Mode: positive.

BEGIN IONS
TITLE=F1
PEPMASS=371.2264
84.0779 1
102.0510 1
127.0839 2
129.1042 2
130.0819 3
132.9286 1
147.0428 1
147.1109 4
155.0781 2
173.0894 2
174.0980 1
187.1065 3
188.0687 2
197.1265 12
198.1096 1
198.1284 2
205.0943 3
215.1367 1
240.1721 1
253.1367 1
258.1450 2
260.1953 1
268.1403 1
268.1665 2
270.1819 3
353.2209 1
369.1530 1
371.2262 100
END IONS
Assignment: C17H31N4O5+; most likely C17H30N4O5 as [M+H]+. No structure assigned. This scan alone may not settle the call. Confidence 0.79. RT 0.9 min.
Fragment ions: 371.2262: C17H31N4O5+ (precursor); 353.2209: C17H29N4O4+ loss of H2O; 270.1819: C13H24N3O3+ loss of C4H7NO2; 268.1665: C13H22N3O3+ loss of C4H9NO2; 260.1953: C12H26N3O3+ loss of C5H5NO2; 258.1450: C11H20N3O4+ loss of C6H11NO; 240.1721: C12H22N3O2+ loss of C5H9NO3; 215.1367: C10H19N2O3+ loss of C7H12N2O2; 198.1096: C5H16N3O5+ loss of C12H15N; 187.1065: C8H15N2O3+ loss of C9H16N2O2; 147.1109: C6H15N2O2+; 147.0428: C9H7O2+
Possible structures for C17H30N4O5 [M+H]+ (probability): Pyroglutamylisoleucyllysine, CCC(C)C(NC(=O)C1CCC(=O)N1)C(=O)NC(CCCCN)C(=O)O: 0.10; PyroGlu-Leu-Lys, CC(C)CC(NC(=O)C1CCC(=O)N1)C(=O)NC(CCCCN)C(=O)O: 0.09; none of these: 0.81

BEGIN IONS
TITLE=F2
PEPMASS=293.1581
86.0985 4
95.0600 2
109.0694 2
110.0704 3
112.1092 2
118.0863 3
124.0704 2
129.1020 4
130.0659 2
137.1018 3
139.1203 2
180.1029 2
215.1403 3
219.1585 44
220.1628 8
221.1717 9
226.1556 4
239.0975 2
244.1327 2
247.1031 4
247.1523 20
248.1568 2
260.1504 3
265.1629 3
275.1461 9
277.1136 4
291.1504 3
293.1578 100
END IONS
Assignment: Tentative composition C14H21N4O3+. Confidence 0.78. RT 1.1 min.
Fragment ions: 265.1629: C13H21N4O2+ loss of CO; 247.1523: C13H19N4O+ loss of CH2O2; 226.1556: C11H20N3O2+ loss of C3HNO; 219.1585: C12H19N4+ loss of C2H2O3; 215.1403: C10H19N2O3+ loss of C4H2N2; 180.1029: C10H14NO2+ loss of C4H7N3O; 130.0659: C9H8N+ loss of C5H13N3O3; 129.1020: C6H13N2O+ loss of C8H8N2O2; 118.0863: C5H12NO2+ loss of C9H9N3O; 110.0704: C5H8N3+ loss of C9H13NO3; 95.0600: C5H7N2+ loss of C9H14N2O3

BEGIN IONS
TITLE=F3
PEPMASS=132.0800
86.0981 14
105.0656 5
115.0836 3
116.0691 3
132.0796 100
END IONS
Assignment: Tentative composition C9H10N+. RT 1.2 min.

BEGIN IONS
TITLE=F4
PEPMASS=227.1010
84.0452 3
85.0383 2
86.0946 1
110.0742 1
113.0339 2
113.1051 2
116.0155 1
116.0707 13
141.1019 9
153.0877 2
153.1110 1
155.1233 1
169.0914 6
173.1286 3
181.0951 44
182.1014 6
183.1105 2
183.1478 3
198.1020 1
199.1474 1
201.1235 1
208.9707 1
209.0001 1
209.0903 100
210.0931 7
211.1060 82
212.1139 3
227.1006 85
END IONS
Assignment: Tentative composition C10H15N2O4+. Possibly formed in the source. Confidence 0.66. RT 0.9 min.
Fragment ions: 227.1006: C10H15N2O4+ (precursor); 209.0903: C10H13N2O3+ loss of H2O; 181.0951: C9H13N2O2+ loss of CH2O2; 141.1019: C7H13N2O+ loss of C3H2O3; 116.0707: C5H10NO2+ loss of C5H5NO2

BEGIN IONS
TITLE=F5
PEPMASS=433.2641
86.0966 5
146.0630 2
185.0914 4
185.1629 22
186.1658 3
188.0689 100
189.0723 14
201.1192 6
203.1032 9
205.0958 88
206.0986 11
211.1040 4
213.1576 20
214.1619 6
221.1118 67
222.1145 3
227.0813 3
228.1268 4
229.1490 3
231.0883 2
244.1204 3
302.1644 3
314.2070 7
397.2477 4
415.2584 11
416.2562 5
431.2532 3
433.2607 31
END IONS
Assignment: C19H37N4O7+; most likely C19H36N4O7 as [M+H]+. No structure assigned. Confidence 0.72. RT 1.1 min.
Fragment ions: 433.2607: C19H37N4O7+ (precursor); 415.2584: C19H35N4O6+ loss of H2O; 314.2070: C15H28N3O4+ loss of C4H9NO3; 221.1118: C8H17N2O5+; 213.1576: C11H21N2O2+; 205.0958: C11H13N2O2+; 203.1032: C8H15N2O4+; 185.1629: C10H21N2O+; 86.0966: C5H12N+
Possible structures for C19H36N4O7 [M+H]+ (probability): CCC(C)C(N)C(=O)NC(C(=O)NC(C(=O)NC(C(=O)O)C(C)O)C(C)O)C(C)C (in silico): 0.06; CC(C)CC(N)C(=O)NC(C(=O)NC(C(=O)NC(C(=O)O)C(C)O)C(C)O)C(C)C (in silico): 0.06; none of these: 0.88

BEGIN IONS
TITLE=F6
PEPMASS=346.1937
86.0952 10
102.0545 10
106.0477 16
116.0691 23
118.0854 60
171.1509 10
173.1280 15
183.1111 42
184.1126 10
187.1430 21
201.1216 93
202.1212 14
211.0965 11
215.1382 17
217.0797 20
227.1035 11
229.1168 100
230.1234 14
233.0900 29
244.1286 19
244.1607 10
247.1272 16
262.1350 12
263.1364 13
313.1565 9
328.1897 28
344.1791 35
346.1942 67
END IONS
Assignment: Tentatively Glu-Val-Val, CC(C)C(NC(=O)C(NC(=O)C(N)CCC(=O)O)C(C)C)C(=O)O or a related isomer (C15H27N3O6, [M+H]+). Confidence 0.50. RT 1.2 min.
Fragment ions: 346.1942: C15H28N3O6+ (precursor); 328.1897: C15H26N3O5+ loss of H2O; 247.1272: C10H19N2O5+ loss of C5H9NO; 244.1286: C10H18N3O4+ loss of C5H10O2; 233.0900: C12H13N2O3+ loss of C3H15NO3; 229.1168: C10H17N2O4+ loss of C5H11NO2; 227.1035: C10H15N2O4+ loss of C5H13NO2; 217.0797: C8H13N2O5+ loss of C7H15NO; 215.1382: C10H19N2O3+ loss of C5H9NO3; 211.0965: C11H15O4+ loss of C4H13N3O2; 202.1212: C13H16NO+ loss of C2H12N2O5; 201.1216: C9H17N2O3+ loss of C6H11NO3; 187.1430: C9H19N2O2+ loss of C6H9NO4; 183.1111: C9H15N2O2+ loss of C6H13NO4; 173.1280: C8H17N2O2+ loss of C7H11NO4; 171.1509: C9H19N2O+ loss of C6H9NO5; 118.0854: C5H12NO2+; 116.0691: C5H10NO2+; 102.0545: C4H8NO2+; 86.0952: C5H12N+
Possible structures for C15H27N3O6 [M+H]+ (probability): Glu-Val-Val, CC(C)C(NC(=O)C(NC(=O)C(N)CCC(=O)O)C(C)C)C(=O)O: 0.36; none of these: 0.64

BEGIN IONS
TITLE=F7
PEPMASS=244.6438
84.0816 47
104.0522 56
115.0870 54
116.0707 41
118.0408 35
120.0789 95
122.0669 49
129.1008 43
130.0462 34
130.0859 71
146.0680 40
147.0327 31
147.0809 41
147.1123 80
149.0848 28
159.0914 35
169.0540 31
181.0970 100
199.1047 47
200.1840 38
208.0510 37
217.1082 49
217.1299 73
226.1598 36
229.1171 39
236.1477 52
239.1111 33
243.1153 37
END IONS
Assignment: Formula: undetermined. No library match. RT 1.2 min.

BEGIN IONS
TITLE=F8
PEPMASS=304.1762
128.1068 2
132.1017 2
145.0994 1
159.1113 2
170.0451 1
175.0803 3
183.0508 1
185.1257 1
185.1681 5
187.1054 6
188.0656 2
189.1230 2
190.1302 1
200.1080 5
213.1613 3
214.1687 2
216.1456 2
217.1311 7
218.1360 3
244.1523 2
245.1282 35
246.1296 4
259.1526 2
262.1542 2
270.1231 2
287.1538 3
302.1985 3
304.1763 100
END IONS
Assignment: Tentatively N=C(N)NCCCC1NC(=O)C(Cc2ccccc2)NC1=O or a related isomer (C15H21N5O2, [M+H]+). Confidence 0.60. RT 1.0 min.
Fragment ions: 304.1763: C15H22N5O2+ (precursor); 262.1542: C14H20N3O2+ loss of CH2N2; 259.1526: C14H19N4O+ loss of CH3NO; 245.1282: C14H17N2O2+ loss of CH5N3; 216.1456: C8H18N5O2+ loss of C7H4; 200.1080: C13H14NO+ loss of C2H8N4O; 190.1302: C6H16N5O2+ loss of C9H6; 132.1017: C6H14NO2+ loss of C9H8N4; 128.1068: C7H14NO+ loss of C8H8N4O
Possible structures for C15H21N5O2 [M+H]+ (probability): N=C(N)NCCCC1NC(=O)C(Cc2ccccc2)NC1=O: 0.60; none of these: 0.40

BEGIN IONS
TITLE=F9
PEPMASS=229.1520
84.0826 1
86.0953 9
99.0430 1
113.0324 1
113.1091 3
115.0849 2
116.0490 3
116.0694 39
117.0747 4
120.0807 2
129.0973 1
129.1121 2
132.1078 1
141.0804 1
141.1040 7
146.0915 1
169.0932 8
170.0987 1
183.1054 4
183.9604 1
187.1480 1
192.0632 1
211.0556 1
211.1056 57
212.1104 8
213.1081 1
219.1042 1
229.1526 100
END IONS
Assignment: The ion is C11H21N2O3+. This scan alone may not settle the call. RT 0.9 min.

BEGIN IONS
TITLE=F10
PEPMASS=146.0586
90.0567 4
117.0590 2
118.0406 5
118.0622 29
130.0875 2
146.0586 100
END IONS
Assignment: The ion is C9H8NO+. This scan alone may not settle the call. RT 1.0 min.

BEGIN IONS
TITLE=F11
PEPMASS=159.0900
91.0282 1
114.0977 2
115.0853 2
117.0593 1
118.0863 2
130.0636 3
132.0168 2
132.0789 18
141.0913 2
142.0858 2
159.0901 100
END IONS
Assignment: C10H11N2+; most likely C10H10N2 as [M+H]+. No structure assigned. This scan alone may not settle the call. Confidence 0.92. RT 1.1 min.
Fragment ions: 159.0901: C10H11N2+ (precursor); 132.0789: C9H10N+ loss of HCN; 130.0636: C9H8N+ loss of CH3N; 91.0282: C5H3N2+ loss of C5H8
Possible structures for C10H10N2 [M+H]+ (probability): 1,5-Naphthalenediamine, Nc1cccc2c(N)cccc12: 0.34; 6-methyl-5,7-dihydrocyclopenta[b]pyridine-6-carbonitrile, CC1(C#N)Cc2cccnc2C1: 0.03; C1=NCC2CNc3cccc1c32: 0.03; none of these: 0.60

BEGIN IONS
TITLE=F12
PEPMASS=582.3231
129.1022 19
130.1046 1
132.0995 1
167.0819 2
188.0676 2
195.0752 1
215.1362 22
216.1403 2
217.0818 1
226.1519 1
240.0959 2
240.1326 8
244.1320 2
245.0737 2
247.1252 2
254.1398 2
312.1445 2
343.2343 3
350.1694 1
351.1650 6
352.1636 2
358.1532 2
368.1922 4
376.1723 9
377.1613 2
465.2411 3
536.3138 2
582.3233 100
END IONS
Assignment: C26H44N7O8+; most likely C26H43N7O8 as [M+H]+. No structure assigned. Confidence 0.83. RT 1.1 min.
Fragment ions: 582.3233: C26H44N7O8+ (precursor); 536.3138: C25H42N7O6+ loss of CH2O2; 465.2411: C21H33N6O6+ loss of C5H11NO2; 377.1613: C20H25O7+; 352.1636: C15H22N5O5+; 247.1252: C17H15N2+; 226.1519: C6H20N5O4+; 195.0752: C9H11N2O3+; 167.0819: C8H11N2O2+; 129.1022: C6H13N2O+
Possible structures for C26H43N7O8 [M+H]+ (probability): CC(C)C(NC(=O)C1CCCN1C(=O)C(CCCCN)NC(=O)C(CCC(N)=O)NC(=O)C1CCC(=O)N1)C(=O)O (in silico): 0.15; none of these: 0.85

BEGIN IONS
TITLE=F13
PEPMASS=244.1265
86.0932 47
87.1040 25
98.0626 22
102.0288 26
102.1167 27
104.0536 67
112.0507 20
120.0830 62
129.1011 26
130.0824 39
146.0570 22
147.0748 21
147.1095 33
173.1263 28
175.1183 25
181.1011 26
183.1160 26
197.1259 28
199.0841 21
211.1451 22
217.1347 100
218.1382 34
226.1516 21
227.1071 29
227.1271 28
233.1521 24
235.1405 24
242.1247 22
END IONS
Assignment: By mass alone: 147.0748 C5H11N2O3+. Formula: undetermined. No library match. RT 1.2 min.

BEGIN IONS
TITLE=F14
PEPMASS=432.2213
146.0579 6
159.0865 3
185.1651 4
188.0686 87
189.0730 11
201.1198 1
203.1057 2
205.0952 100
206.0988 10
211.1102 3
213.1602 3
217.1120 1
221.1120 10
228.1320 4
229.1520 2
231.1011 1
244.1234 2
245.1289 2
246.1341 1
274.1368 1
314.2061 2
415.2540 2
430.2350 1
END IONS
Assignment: Tentatively CC(C)CC(NC(=O)C(N)CC(N)=O)C(=O)NC(Cc1c[nH]c2ccccc12)C(=O)O or a related isomer (C21H29N5O5, [M+H]+). Confidence 0.52. RT 1.0 min.
Fragment ions: 221.1120: C8H17N2O5+
Possible structures for C21H29N5O5 [M+H]+ (probability): CC(C)CC(NC(=O)C(N)CC(N)=O)C(=O)NC(Cc1c[nH]c2ccccc12)C(=O)O: 0.22; CCC(C)C(NC(=O)C(N)CC(N)=O)C(=O)NC(Cc1c[nH]c2ccccc12)C(=O)O: 0.07; none of these: 0.71

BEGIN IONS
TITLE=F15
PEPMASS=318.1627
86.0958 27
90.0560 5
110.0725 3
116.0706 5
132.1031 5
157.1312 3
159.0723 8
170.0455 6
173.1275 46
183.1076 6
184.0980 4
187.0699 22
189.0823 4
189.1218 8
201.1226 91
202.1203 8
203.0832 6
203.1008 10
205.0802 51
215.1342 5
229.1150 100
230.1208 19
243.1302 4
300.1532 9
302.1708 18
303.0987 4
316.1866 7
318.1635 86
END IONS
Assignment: C13H24N3O6+; most likely C13H23N3O6 as [M+H]+. No structure assigned. Confidence 0.98. RT 0.8 min.
Fragment ions: 318.1635: C13H24N3O6+ (precursor); 300.1532: C13H22N3O5+ loss of H2O; 205.0802: C7H13N2O5+ loss of C6H11NO; 203.1008: C8H15N2O4+ loss of C5H9NO2; 203.0832: C11H11N2O2+ loss of C2H13NO4; 201.1226: C9H17N2O3+ loss of C4H7NO3; 189.1218: C8H17N2O3+ loss of C5H7NO3; 187.0699: C7H11N2O4+ loss of C6H13NO2; 173.1275: C8H17N2O2+ loss of C5H7NO4; 170.0455: C7H8NO4+ loss of C6H16N2O2; 132.1031: C6H14NO2+ loss of C7H10N2O4; 116.0706: C5H10NO2+; 90.0560: C3H8NO2+; 86.0958: C5H12N+

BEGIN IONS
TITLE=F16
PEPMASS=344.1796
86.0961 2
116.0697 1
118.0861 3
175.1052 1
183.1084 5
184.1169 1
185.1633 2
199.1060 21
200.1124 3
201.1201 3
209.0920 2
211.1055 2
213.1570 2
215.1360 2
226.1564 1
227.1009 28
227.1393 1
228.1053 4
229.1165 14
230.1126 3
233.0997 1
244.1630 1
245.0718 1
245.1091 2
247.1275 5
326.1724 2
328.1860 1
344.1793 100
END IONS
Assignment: Tentatively Pro-Glu-Val, CC(C)C(NC(=O)C(CCC(=O)O)NC(=O)C1CCCN1)C(=O)O or a related isomer (C15H25N3O6, [M+H]+). Confidence 0.62. RT 0.9 min.
Fragment ions: 344.1793: C15H26N3O6+ (precursor); 326.1724: C15H24N3O5+ loss of H2O; 247.1275: C10H19N2O5+ loss of C5H7NO; 230.1126: C9H16N3O4+ loss of C6H10O2; 229.1165: C10H17N2O4+ loss of C5H9NO2; 227.1009: C10H15N2O4+ loss of C5H11NO2; 226.1564: C11H20N3O2+ loss of C4H6O4; 213.1570: C11H21N2O2+ loss of C4H5NO4; 211.1055: C10H15N2O3+ loss of C5H11NO3; 209.0920: C10H13N2O3+ loss of C5H13NO3; 199.1060: C9H15N2O3+ loss of C6H11NO3; 185.1633: C10H21N2O+ loss of C5H5NO5; 118.0861: C5H12NO2+; 116.0697: C5H10NO2+; 86.0961: C5H12N+
Possible structures for C15H25N3O6 [M+H]+ (probability): Pro-Glu-Val, CC(C)C(NC(=O)C(CCC(=O)O)NC(=O)C1CCCN1)C(=O)O: 0.62; none of these: 0.38

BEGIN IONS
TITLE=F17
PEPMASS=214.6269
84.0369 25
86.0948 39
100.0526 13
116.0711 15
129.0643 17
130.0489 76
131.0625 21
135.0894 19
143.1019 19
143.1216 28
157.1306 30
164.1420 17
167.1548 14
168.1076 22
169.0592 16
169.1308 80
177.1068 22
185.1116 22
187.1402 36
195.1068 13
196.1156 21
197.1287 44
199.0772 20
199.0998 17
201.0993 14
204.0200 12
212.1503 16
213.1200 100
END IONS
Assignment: Formula: undetermined. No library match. RT 1.2 min.

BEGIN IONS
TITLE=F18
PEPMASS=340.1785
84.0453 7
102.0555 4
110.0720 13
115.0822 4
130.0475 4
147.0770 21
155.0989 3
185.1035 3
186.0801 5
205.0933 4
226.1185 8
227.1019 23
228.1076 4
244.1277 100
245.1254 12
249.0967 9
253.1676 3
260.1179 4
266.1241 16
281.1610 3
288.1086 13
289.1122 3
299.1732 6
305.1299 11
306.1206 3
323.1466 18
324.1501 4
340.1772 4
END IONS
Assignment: Tentative composition C18H22N5O2+. This scan alone may not settle the call. Some main peaks are unassigned, so the spectrum may be mixed. RT 1.0 min.

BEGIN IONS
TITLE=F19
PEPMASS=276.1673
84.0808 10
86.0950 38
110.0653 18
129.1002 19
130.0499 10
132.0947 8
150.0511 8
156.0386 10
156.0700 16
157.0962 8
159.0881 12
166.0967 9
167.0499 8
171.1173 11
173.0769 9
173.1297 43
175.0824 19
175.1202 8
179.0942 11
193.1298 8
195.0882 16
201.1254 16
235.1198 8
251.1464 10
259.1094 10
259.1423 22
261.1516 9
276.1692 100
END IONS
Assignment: Tentative composition C15H22N3O2+. This scan alone may not settle the call. RT 0.8 min.

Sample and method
Species: Staphylococcus haemolyticus
Instrument: maXis
Study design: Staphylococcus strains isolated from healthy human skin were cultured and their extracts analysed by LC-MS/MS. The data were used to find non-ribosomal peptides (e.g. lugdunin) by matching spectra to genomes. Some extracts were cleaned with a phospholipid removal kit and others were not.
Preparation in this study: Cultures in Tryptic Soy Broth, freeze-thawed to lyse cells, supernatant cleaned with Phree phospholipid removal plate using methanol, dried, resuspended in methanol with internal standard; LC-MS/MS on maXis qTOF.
Setting: healthy human skin isolate
Medium: Tryptic Soy Broth
Extract: methanol
Material: bacterial culture supernatant extract
Project: Staphylococcus healthy skin isolates
Repository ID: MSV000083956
